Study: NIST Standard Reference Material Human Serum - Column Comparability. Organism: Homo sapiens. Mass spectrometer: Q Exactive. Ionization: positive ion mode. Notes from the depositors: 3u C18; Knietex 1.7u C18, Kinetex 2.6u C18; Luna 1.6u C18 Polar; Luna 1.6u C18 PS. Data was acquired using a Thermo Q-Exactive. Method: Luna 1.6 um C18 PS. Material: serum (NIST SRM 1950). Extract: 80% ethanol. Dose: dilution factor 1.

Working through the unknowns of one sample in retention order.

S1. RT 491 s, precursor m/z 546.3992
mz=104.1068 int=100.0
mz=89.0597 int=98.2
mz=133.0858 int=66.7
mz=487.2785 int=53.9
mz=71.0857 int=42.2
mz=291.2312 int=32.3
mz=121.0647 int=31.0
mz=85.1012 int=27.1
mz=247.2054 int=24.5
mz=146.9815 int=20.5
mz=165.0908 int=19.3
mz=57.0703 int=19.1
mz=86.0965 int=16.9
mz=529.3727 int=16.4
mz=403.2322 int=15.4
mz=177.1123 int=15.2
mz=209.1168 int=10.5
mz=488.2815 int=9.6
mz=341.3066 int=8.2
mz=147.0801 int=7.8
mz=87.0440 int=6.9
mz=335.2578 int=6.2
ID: Ion formula probably C29H56NO8+.
Fragment ions: 57.0703: C4H9+ | 71.0857: C5H11+ | 85.1012: C6H13+ | 87.0440: C4H7O2+ | 121.0647: C8H9O+ | 147.0801: C10H11O+ | 165.0908: C10H13O2+ | 209.1168: C12H17O3+ | 247.2054: C17H27O+ | 291.2312: C19H31O2+ | 403.2322: C20H35O8+ | 529.3727: C29H53O8+ loss of NH3

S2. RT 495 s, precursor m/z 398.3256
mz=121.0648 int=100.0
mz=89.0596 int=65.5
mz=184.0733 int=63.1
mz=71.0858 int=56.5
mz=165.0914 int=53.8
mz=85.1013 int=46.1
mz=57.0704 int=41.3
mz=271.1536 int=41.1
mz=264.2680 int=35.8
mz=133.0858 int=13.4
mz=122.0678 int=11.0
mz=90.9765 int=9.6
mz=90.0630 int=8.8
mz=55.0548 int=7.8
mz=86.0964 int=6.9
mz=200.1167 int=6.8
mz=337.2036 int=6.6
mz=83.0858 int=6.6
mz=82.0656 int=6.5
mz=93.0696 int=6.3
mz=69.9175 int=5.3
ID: Small ions: 165.0914 C10H13O2+, 133.0858 C6H13O3+, 121.0648 C8H9O+, 93.0696 C7H9+, 89.0596 C4H9O2+, 86.0964 C5H12N+, 85.1013 C6H13+, 83.0858 C6H11+, 82.0656 C5H8N+, 71.0858 C5H11+, 57.0704 C4H9+, 55.0548 C4H7+.

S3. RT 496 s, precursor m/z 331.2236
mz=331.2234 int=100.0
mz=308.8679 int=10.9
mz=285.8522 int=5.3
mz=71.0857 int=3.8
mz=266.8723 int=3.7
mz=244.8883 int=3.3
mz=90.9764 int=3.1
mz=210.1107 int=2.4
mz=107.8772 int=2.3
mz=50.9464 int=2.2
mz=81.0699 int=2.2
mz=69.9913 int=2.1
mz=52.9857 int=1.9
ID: Ion formula probably C19H32NaO3+. This ion alone may not settle the call.

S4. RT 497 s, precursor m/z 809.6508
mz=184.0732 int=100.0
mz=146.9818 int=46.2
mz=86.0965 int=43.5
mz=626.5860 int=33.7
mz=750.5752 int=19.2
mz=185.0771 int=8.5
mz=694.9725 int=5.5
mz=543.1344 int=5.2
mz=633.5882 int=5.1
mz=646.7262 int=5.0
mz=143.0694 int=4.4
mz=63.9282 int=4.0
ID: Losses from the precursor: C3H9N to 750.5752. Small ions: 86.0965 C5H12N+.

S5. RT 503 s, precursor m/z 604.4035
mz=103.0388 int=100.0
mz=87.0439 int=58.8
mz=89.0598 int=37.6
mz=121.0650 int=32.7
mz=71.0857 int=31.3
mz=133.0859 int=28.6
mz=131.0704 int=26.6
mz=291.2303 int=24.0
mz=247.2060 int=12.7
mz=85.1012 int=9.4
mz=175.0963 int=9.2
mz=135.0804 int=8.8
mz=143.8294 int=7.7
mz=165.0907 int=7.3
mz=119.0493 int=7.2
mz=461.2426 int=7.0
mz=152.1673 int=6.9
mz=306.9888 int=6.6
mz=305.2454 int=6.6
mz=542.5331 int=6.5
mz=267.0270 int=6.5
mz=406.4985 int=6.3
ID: Tentatively CCCCCCCCCc1ccc(OCCOCCOCCOCCOCCOCCOCCOCC(=O)O)cc1 or a related isomer (C31H54O10, [M+NH4]+). Class: Phenol ethers.
Structure candidates for C31H54O10 [M+NH4]+, most likely first: CCCCCCCCCc1ccc(OCCOCCOCCOCCOCCOCCOCCOCC(=O)O)cc1 (0.24) | CCC(C)CCC(CC)c1ccc(OCCOCCOCCOCCOCCOCCOCCOCC(=O)O)cc1 (0.05) | CCCCCCC(C)(C)c1ccc(OCCOCCOCCOCCOCCOCCOCCOCC(=O)O)cc1 (in silico) (0.03) | none of these (0.68)
Fragment ions: 71.0857: C5H11+ | 85.1012: C6H13+ | 87.0439: C4H7O2+ | 89.0598: C4H9O2+ | 103.0388: C4H7O3+ | 119.0493: C8H7O+ | 121.0650: C8H9O+ | 131.0704: C6H11O3+ | 133.0859: C6H13O3+ | 135.0804: C9H11O+ | 165.0907: C10H13O2+ | 175.0963: C8H15O4+ | 247.2060: C17H27O+ | 291.2303: C19H31O2+

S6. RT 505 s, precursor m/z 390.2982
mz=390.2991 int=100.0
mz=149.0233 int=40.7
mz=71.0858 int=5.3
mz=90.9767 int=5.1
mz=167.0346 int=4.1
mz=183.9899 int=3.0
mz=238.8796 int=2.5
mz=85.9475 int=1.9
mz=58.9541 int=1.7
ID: Tentative formulas, best first: C24H40NO3+, score 0.21. Small ions: 71.0858 C5H11+.

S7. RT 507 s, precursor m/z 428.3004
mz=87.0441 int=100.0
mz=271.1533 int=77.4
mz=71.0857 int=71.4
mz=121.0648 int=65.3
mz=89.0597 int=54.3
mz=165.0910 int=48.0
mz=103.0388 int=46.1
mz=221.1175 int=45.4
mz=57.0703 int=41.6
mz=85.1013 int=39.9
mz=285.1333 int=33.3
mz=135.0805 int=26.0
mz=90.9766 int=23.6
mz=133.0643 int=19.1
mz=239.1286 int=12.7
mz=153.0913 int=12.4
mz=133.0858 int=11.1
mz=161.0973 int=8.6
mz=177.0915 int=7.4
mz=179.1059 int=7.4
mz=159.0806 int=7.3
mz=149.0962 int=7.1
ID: Tentatively 2-[2-[2-[2-(4-nonylphenoxy)ethoxy]ethoxy]ethoxy]acetic acid, CCCCCCCCCc1ccc(OCCOCCOCCOCC(=O)O)cc1 or a related isomer (C23H38O6, [M+NH4]+).
Structure candidates for C23H38O6 [M+NH4]+, most likely first: 2-[2-[2-[2-(4-nonylphenoxy)ethoxy]ethoxy]ethoxy]acetic acid, CCCCCCCCCc1ccc(OCCOCCOCCOCC(=O)O)cc1 (0.26) | none of these (0.74)
Fragment ions: 57.0703: C4H9+ | 71.0857: C5H11+ | 85.1013: C6H13+ | 87.0441: C4H7O2+ | 103.0388: C4H7O3+ | 121.0648: C8H9O+ | 133.0643: C9H9O+ | 135.0805: C9H11O+ | 149.0962: C10H13O+ | 153.0913: C9H13O2+ | 159.0806: C11H11O+ | 165.0910: C10H13O2+ | 177.0915: C11H13O2+ | 179.1059: C11H15O2+ | 221.1175: C13H17O3+ | 239.1286: C13H19O4+ | 271.1533: C14H23O5+ | 285.1333: C14H21O6+

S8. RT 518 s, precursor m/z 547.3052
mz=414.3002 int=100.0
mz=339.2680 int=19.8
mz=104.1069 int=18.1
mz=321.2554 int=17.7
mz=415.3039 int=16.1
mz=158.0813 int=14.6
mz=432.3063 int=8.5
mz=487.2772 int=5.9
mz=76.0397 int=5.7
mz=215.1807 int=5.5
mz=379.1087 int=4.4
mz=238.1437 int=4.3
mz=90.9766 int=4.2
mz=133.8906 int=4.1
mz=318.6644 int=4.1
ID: Composition C26H47N2O8S+; not identified further.
